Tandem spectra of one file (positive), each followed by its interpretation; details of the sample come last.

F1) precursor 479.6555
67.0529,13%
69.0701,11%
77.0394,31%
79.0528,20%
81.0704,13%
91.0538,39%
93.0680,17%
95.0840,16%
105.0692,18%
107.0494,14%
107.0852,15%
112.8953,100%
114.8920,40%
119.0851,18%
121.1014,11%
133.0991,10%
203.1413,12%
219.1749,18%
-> Small ions: 121.1014 C9H13+, 119.0851 C9H11+, 107.0852 C8H11+, 107.0494 C7H7O+, 91.0538 C7H7+, 81.0704 C6H9+, 69.0701 C5H9+. No formula scored well. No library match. RT 11.1 min.

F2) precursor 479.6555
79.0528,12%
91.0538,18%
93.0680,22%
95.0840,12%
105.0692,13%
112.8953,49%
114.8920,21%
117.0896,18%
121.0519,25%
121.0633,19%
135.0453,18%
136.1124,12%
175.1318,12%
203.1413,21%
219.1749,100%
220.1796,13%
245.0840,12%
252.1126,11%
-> Small ions: 136.1124 C9H14N+, 91.0538 C7H7+. No formula scored well. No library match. RT 11.1 min.

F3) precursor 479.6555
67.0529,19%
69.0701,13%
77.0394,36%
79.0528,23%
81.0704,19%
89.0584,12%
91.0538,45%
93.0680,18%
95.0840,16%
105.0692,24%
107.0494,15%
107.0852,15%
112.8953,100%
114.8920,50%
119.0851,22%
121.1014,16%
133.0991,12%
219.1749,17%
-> Small ions: 121.1014 C9H13+, 119.0851 C9H11+, 107.0852 C8H11+, 107.0494 C7H7O+, 91.0538 C7H7+, 81.0704 C6H9+, 69.0701 C5H9+. No formula scored well. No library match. RT 11.1 min.

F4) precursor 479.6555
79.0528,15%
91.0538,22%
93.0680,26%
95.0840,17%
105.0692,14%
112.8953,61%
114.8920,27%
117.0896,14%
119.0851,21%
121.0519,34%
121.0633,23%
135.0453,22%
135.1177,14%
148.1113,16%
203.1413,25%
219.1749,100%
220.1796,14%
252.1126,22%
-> Small ions: 119.0851 C9H11+, 91.0538 C7H7+. No formula scored well. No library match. RT 11.1 min.

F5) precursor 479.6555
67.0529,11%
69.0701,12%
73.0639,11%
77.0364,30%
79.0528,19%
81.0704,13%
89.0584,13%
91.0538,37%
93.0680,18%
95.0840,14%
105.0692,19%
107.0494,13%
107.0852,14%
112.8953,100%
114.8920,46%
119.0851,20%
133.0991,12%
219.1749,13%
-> Small ions: 119.0851 C9H11+, 107.0852 C8H11+, 107.0494 C7H7O+, 91.0538 C7H7+, 81.0704 C6H9+, 69.0701 C5H9+. No formula scored well. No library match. RT 11.1 min.

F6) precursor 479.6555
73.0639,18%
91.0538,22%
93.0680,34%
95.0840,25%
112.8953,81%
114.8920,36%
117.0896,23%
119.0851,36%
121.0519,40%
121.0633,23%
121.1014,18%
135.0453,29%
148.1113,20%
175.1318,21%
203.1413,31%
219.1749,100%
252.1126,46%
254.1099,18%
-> Small ions: 121.1014 C9H13+, 119.0851 C9H11+, 91.0538 C7H7+. No formula scored well. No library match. RT 11.1 min.

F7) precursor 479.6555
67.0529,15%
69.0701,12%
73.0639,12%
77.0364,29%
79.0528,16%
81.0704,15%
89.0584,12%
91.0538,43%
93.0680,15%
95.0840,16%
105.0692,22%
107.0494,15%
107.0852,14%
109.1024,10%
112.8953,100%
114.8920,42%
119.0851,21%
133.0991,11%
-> Small ions: 119.0851 C9H11+, 107.0852 C8H11+, 107.0494 C7H7O+, 91.0538 C7H7+, 81.0704 C6H9+, 69.0701 C5H9+. No formula scored well. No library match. RT 11.1 min.

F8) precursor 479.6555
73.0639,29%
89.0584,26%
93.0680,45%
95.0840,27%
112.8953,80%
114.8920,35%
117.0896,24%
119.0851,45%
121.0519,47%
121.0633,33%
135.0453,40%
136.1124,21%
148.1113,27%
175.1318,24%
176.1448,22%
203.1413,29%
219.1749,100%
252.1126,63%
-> Small ions: 136.1124 C9H14N+, 119.0851 C9H11+. No formula scored well. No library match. RT 11.1 min.

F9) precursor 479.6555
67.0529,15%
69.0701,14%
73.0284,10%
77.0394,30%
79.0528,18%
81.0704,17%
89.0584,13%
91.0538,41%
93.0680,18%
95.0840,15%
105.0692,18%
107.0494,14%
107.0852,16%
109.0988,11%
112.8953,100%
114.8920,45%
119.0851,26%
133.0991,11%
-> Small ions: 119.0851 C9H11+, 107.0852 C8H11+, 107.0494 C7H7O+, 91.0538 C7H7+, 81.0704 C6H9+, 73.0284 C3H5O2+, 69.0701 C5H9+. No formula scored well. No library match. RT 11.1 min.

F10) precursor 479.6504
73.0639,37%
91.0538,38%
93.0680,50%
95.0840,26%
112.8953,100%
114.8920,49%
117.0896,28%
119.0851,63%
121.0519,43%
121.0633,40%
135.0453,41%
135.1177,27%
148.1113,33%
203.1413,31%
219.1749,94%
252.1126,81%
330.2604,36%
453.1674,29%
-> Small ions: 119.0851 C9H11+, 91.0538 C7H7+. No formula scored well. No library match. RT 11.1 min.

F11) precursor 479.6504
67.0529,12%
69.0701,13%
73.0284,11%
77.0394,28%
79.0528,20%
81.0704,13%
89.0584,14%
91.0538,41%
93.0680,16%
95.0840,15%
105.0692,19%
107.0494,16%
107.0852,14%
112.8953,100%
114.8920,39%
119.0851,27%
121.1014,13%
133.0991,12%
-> Small ions: 121.1014 C9H13+, 119.0851 C9H11+, 107.0852 C8H11+, 107.0494 C7H7O+, 91.0538 C7H7+, 81.0704 C6H9+, 73.0284 C3H5O2+, 69.0701 C5H9+. No formula scored well. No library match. RT 11.2 min.

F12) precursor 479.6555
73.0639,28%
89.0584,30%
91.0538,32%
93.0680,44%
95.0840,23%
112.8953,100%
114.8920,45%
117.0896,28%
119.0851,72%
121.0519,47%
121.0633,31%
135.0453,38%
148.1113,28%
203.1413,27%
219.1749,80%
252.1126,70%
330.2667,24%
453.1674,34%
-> Small ions: 119.0851 C9H11+, 91.0538 C7H7+. No formula scored well. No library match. RT 11.2 min.

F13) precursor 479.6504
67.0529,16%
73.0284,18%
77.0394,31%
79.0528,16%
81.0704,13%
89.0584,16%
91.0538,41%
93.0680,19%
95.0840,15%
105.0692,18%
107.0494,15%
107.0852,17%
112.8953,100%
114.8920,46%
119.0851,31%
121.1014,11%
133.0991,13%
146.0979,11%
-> Small ions: 121.1014 C9H13+, 119.0851 C9H11+, 107.0852 C8H11+, 107.0494 C7H7O+, 91.0538 C7H7+, 81.0704 C6H9+, 73.0284 C3H5O2+. No formula scored well. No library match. RT 11.2 min.

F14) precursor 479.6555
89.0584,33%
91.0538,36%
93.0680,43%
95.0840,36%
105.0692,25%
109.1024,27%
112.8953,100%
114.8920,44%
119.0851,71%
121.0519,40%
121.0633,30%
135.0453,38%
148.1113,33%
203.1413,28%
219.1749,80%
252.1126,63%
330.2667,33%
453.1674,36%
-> Small ions: 119.0851 C9H11+, 91.0538 C7H7+. No formula scored well. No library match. RT 11.2 min.

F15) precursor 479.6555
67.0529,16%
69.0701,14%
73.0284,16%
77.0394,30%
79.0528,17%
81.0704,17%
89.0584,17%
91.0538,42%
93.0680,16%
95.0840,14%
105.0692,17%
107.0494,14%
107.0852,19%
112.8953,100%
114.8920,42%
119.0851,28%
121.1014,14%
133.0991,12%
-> Small ions: 121.1014 C9H13+, 119.0851 C9H11+, 107.0852 C8H11+, 107.0494 C7H7O+, 91.0538 C7H7+, 81.0704 C6H9+, 73.0284 C3H5O2+, 69.0701 C5H9+. No formula scored well. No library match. RT 11.2 min.

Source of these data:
Species named by the depositors: Water
Method: in-house method, reversed-phase LC-HRMS
Material: drinking water passive sampler extract
Tags: Network
MassIVE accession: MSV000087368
